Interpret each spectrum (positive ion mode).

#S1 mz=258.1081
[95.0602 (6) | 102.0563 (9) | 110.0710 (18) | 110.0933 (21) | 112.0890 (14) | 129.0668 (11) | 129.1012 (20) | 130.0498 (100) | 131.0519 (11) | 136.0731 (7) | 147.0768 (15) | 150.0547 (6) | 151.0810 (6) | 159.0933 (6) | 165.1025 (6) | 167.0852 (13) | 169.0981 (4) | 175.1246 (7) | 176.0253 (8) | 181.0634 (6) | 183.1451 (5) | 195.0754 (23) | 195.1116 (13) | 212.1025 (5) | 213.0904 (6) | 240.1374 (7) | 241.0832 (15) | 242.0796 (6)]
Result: C10H16N3O5+; most likely C10H15N3O5 as [M+H]+. No structure assigned. Likely class: Carboxylic acids and derivatives. Observed at 135 s.
Assigned peaks: 212.1025 C9H14N3O3+ (CH2O2 lost); 195.0754 C9H11N2O3+ (CH5NO2 lost); 165.1025 C9H13N2O+ (CH3NO4 lost); 150.0547 C8H8NO2+; 130.0498 C5H8NO3+; 129.1012 C6H13N2O+; 110.0710 C5H8N3+; 95.0602 C5H7N2+

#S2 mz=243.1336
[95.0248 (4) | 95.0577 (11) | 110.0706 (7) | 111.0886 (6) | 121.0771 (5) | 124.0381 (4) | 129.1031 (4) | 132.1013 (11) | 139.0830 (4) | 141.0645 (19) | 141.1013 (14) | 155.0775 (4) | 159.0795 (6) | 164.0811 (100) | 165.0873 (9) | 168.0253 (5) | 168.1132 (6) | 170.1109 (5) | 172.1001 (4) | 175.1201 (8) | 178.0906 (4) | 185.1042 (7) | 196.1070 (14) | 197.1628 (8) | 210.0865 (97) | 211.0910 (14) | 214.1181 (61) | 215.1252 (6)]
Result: Tentative composition C11H19N2O4+. A better scan would help confirm this. Some main peaks are unassigned, so the spectrum may be mixed. Observed at 162 s.

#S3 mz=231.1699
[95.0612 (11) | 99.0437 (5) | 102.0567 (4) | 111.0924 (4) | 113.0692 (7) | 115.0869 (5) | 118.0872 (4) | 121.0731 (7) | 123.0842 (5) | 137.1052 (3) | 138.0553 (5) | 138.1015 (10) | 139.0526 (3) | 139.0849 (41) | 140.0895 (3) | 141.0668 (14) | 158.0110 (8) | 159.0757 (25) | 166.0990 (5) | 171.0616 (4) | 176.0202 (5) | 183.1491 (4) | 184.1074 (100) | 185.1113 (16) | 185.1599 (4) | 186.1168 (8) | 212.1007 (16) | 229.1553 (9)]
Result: By mass alone: 159.0757 C6H11N2O3+, 99.0437 C5H7O2+. Observed at 152 s.

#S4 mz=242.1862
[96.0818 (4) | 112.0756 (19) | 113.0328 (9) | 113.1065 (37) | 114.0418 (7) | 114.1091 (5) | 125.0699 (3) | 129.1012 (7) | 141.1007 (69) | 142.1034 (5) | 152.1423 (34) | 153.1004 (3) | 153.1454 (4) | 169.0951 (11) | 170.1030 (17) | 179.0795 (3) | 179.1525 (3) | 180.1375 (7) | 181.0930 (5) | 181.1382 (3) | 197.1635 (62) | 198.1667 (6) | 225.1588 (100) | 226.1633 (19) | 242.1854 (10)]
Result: C12H24N3O2+; most likely C12H23N3O2 as [M+H]+. No structure assigned. Observed at 145 s.
Assigned peaks: 242.1854 precursor; 225.1588 C12H21N2O2+ (NH3 lost); 197.1635 C11H21N2O+ (CH3NO lost); 180.1375 C11H18NO+ (CH6N2O lost); 152.1423 C10H18N+ (C2H6N2O2 lost); 141.1007 C7H13N2O+; 129.1012 C6H13N2O+; 113.1065 C6H13N2+; 112.0756 C6H10NO+
Ranked candidates for C12H23N3O2 [M+H]+: 25% 3-(4-aminobutyl)-6-(2-methylpropyl)piperazine-2,5-dione, CC(C)CC1NC(=O)C(CCCCN)NC1=O; 6% 3-(4-aminobutyl)-6-[(2S)-butan-2-yl]piperazine-2,5-dione, CCC(C)C1NC(=O)C(CCCCN)NC1=O (in silico); 69% other

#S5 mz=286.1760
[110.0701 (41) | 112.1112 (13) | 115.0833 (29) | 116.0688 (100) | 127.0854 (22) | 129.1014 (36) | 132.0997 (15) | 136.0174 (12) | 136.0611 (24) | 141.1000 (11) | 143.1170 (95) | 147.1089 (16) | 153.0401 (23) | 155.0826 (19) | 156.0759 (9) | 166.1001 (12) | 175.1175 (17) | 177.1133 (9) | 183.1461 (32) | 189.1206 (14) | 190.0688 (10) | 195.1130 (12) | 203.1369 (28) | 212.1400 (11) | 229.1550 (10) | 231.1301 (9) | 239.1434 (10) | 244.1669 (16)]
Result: Tentative composition C13H24N3O4+. Observed at 142 s.

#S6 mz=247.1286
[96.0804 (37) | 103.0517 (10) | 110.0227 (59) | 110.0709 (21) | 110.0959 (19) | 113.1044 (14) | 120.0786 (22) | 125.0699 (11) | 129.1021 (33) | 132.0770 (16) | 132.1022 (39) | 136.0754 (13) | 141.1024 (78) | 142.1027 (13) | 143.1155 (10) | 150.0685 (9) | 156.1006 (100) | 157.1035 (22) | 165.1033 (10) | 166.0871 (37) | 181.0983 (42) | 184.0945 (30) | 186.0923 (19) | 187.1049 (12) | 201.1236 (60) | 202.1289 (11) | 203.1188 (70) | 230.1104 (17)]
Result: Tentative composition C10H19N2O5+. Observed at 167 s.

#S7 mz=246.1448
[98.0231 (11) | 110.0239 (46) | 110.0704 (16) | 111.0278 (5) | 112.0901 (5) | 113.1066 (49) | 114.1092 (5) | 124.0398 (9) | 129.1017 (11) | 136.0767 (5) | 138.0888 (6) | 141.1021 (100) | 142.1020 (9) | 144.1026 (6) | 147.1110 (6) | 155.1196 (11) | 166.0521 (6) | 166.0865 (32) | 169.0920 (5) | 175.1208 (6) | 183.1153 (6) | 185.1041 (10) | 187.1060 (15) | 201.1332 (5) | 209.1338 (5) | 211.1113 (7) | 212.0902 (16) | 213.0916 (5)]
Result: Tentatively Asn-Leu, CC(C)CC(NC(=O)C(N)CC(N)=O)C(=O)O or a related isomer (C10H19N3O4, [M+H]+). Likely class: Carboxylic acids and derivatives. Observed at 132 s.
Assigned peaks: 187.1060 C8H15N2O3+ (C2H5NO lost); 141.1021 C7H13N2O+; 129.1017 C6H13N2O+; 113.1066 C6H13N2+; 110.0704 C5H8N3+; 110.0239 C5H4NO2+; 98.0231 C4H4NO2+
Ranked candidates for C10H19N3O4 [M+H]+: 60% Asn-Leu, CC(C)CC(NC(=O)C(N)CC(N)=O)C(=O)O; 4% Asparaginyl-Isoleucine, CCC(C)C(NC(=O)C(N)CC(N)=O)C(=O)O; 36% other

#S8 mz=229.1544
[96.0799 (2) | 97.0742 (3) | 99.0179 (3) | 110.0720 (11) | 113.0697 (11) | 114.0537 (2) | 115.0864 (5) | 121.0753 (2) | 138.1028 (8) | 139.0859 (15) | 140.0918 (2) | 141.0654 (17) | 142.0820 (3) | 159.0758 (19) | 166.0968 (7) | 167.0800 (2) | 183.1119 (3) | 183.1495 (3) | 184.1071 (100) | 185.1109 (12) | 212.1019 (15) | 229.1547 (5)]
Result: The ion is C11H21N2O3+. May be an in-source fragment. Some main peaks are unassigned, so the spectrum may be mixed. Observed at 144 s.

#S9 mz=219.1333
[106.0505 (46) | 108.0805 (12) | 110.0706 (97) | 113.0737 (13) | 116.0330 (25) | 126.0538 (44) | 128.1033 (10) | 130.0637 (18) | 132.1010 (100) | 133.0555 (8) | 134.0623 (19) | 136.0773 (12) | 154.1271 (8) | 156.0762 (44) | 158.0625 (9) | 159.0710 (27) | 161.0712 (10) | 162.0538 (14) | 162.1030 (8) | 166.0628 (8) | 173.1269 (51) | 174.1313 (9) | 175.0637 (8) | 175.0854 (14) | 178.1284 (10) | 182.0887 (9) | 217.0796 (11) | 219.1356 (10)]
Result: Tentative composition C9H19N2O4+. May be an in-source fragment. Observed at 133 s.

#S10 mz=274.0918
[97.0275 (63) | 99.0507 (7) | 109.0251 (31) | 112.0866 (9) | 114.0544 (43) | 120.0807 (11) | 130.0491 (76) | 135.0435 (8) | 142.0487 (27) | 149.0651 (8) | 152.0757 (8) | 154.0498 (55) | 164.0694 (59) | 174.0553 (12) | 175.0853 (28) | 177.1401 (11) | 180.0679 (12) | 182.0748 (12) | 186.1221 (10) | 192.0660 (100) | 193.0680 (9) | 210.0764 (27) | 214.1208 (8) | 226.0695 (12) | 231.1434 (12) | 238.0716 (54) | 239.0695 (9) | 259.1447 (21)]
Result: The ion is C11H16NO7+. A better scan would help confirm this. Observed at 153 s.
Assigned peaks: 226.0695 C10H12NO5+ (CH4O2 lost); 164.0694 C9H10NO2+; 154.0498 C7H8NO3+; 142.0487 C6H8NO3+; 135.0435 C8H7O2+; 130.0491 C5H8NO3+; 120.0807 C8H10N+; 114.0544 C5H8NO2+; 97.0275 C5H5O2+
Ranked candidates for C11H17NO8 [M+H-H2O]+: 7% O=C(O)C1CCC(=O)N1CC1(O)OCC(O)C(O)C1O; 7% N-Fructosyl pyroglutamate, O=C(O)C1CCC(=O)N1CC1(O)OC(CO)C(O)C1O; 86% other

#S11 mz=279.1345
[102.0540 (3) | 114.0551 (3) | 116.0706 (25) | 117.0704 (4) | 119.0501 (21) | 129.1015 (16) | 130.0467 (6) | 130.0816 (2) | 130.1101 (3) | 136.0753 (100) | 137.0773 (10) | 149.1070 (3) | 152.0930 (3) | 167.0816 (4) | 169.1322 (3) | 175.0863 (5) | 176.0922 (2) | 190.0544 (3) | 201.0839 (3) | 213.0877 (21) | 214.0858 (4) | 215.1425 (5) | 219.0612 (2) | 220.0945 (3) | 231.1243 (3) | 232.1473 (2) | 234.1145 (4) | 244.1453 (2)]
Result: Tentatively tyrosyl-proline, NC(Cc1ccc(O)cc1)C(=O)N1CCCC1C(=O)O or a related isomer (C14H18N2O4, [M+H]+). Likely class: Carboxylic acids and derivatives. Observed at 166 s.
Assigned peaks: 175.0863 C10H11N2O+; 167.0816 C8H11N2O2+; 136.0753 C8H10NO+; 129.1015 C6H13N2O+; 116.0706 C5H10NO2+
Ranked candidates for C14H18N2O4 [M+H]+: 37% tyrosyl-proline, NC(Cc1ccc(O)cc1)C(=O)N1CCCC1C(=O)O; 63% other

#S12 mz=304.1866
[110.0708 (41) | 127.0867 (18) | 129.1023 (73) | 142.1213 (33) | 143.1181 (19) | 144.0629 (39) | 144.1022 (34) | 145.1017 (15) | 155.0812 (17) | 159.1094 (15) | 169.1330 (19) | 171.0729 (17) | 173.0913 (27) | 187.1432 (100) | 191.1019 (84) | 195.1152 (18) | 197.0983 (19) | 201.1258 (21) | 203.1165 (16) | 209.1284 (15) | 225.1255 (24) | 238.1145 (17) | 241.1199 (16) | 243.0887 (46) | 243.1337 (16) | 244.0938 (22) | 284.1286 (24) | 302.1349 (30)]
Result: C13H26N3O5+; most likely C13H25N3O5 as [M+H]+. No structure assigned. A better scan would help confirm this. Observed at 139 s.
Assigned peaks: 243.1337 C11H19N2O4+ (C2H7NO lost); 209.1284 C11H17N2O2+ (C2H9NO3 lost); 203.1165 C12H15N2O+; 201.1258 C12H15N3+•; 191.1019 C7H15N2O4+; 187.1432 C9H19N2O2+; 173.0913 C7H13N2O3+; 169.1330 C9H17N2O+; 155.0812 C7H11N2O2+; 144.1022 C7H14NO2+; 143.1181 C7H15N2O+; 142.1213 C8H16NO+; 129.1023 C6H13N2O+; 127.0867 C6H11N2O+; 110.0708 C5H8N3+

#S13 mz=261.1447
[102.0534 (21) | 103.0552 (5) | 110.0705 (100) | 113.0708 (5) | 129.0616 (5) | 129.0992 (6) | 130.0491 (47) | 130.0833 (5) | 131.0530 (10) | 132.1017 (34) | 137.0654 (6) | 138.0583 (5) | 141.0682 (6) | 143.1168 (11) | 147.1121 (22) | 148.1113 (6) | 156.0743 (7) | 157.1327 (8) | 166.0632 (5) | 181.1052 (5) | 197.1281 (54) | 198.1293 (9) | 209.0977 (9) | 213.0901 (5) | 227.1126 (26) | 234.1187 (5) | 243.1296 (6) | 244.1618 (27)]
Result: Tentative composition C11H21N2O5+. May be an in-source fragment. Observed at 160 s.

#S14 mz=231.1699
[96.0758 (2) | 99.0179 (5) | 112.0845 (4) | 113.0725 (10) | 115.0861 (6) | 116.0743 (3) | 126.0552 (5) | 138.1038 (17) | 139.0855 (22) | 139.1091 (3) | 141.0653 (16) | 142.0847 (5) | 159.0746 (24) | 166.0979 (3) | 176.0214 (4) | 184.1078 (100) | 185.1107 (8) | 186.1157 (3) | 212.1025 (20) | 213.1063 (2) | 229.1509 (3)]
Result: Formula candidates: C11H23N2O3+ (score 0.12, explains 33%). By mass alone: 115.0861 C5H11N2O+. Observed at 154 s.

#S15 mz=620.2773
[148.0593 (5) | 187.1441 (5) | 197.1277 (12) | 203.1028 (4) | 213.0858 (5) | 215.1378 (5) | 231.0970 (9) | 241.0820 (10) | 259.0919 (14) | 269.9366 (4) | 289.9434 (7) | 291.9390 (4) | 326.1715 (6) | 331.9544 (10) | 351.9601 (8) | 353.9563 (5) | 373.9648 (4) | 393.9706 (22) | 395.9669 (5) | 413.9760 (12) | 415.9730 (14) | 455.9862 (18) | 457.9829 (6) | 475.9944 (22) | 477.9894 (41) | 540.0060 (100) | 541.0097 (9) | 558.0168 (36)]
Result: The ion is C25H42N5O13+. A better scan would help confirm this. Some main peaks are unassigned, so the spectrum may be mixed. Observed at 163 s.

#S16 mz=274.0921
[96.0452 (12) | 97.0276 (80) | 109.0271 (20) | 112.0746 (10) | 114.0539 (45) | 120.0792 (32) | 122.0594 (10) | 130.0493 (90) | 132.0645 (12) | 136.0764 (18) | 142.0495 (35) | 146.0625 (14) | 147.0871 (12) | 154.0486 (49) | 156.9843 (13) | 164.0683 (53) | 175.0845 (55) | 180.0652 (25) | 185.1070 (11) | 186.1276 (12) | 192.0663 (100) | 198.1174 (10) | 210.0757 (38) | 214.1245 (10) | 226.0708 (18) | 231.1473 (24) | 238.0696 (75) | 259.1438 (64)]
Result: Tentative composition C11H16NO7+. A better scan would help confirm this. Observed at 154 s.
Assigned peaks: 238.0696 C11H12NO5+ (2 H2O lost); 226.0708 C10H12NO5+ (CH4O2 lost); 210.0757 C10H12NO4+ (CH2O2 + H2O lost); 180.0652 C9H10NO3+ (C2H6O4 lost); 154.0486 C7H8NO3+; 142.0495 C6H8NO3+; 132.0645 C5H10NO3+; 130.0493 C5H8NO3+; 122.0594 C7H8NO+; 120.0792 C8H10N+; 114.0539 C5H8NO2+; 112.0746 C6H10NO+; 109.0271 C6H5O2+; 97.0276 C5H5O2+

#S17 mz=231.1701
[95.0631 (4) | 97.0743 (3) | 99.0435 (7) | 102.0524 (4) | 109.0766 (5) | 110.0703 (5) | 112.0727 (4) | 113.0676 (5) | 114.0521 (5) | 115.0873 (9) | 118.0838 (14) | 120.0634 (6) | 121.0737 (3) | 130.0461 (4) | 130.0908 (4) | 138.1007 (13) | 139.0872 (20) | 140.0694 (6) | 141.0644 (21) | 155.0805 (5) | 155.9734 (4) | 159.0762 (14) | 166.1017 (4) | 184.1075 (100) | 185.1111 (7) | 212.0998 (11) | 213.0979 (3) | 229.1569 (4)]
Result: Likely inorganic or metal-containing ion. A better scan would help confirm this. Observed at 159 s.

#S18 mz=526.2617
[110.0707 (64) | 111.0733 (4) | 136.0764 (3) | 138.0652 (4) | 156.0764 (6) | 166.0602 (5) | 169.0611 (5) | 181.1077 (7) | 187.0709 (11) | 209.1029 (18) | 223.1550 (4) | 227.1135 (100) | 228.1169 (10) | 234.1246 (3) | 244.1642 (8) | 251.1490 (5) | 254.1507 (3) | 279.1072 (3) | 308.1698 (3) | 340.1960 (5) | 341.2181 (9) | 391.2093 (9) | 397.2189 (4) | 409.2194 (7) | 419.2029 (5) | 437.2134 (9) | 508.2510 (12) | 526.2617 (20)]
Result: Tentatively CC(C)CC(NC(=O)CNC(=O)C(N)CCC(=O)O)C(=O)NC(Cc1cnc[nH]1)C(=O)NC(C)C(=O)O or a related isomer (C22H35N7O8, [M+H]+). Likely class: Polypeptides. Observed at 148 s.
Assigned peaks: 526.2617 precursor; 508.2510 C22H34N7O7+ (H2O lost); 437.2134 C19H29N6O6+ (C3H7NO2 lost); 419.2029 C19H27N6O5+; 251.1490 C12H19N4O2+; 244.1642 C11H22N3O3+; 227.1135 C9H15N4O3+; 209.1029 C9H13N4O2+; 181.1077 C8H13N4O+; 166.0602 C7H8N3O2+; 156.0764 C6H10N3O2+; 138.0652 C6H8N3O+; 110.0707 C5H8N3+
Ranked candidates for C22H35N7O8 [M+H]+: 24% CC(C)CC(NC(=O)CNC(=O)C(N)CCC(=O)O)C(=O)NC(Cc1cnc[nH]1)C(=O)NC(C)C(=O)O; 3% CCC(C)C(NC(=O)CNC(=O)C(N)CCC(=O)O)C(=O)NC(Cc1cnc[nH]1)C(=O)NC(C)C(=O)O (in silico); 73% other

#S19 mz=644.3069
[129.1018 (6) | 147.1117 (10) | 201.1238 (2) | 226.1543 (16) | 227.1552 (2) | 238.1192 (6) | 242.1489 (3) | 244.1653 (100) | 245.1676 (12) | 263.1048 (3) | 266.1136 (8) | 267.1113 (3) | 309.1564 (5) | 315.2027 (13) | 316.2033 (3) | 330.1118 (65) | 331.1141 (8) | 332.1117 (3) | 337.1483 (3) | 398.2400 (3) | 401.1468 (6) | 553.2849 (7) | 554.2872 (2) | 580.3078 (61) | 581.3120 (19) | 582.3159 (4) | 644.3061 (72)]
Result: Tentative composition C27H46N7O9S+. Observed at 129 s.
Assigned peaks: 644.3061 precursor; 553.2849 C26H41N4O9+ (CH5N3S lost); 401.1468 C16H25N4O6S+; 266.1136 C13H12N7+; 244.1653 C11H22N3O3+; 226.1543 C11H20N3O2+; 147.1117 C6H15N2O2+; 129.1018 C6H13N2O+

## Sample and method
Species: Staphylococcus aureus
Acquired on: maXis
This injection: medium: BHI broth, anaerobic; strain: JE2; extract: methanol-water (4:1); time: day 6; treatment: monoculture; material: culture supernatant
Study: C.acnes and S.aureus BHI coculture
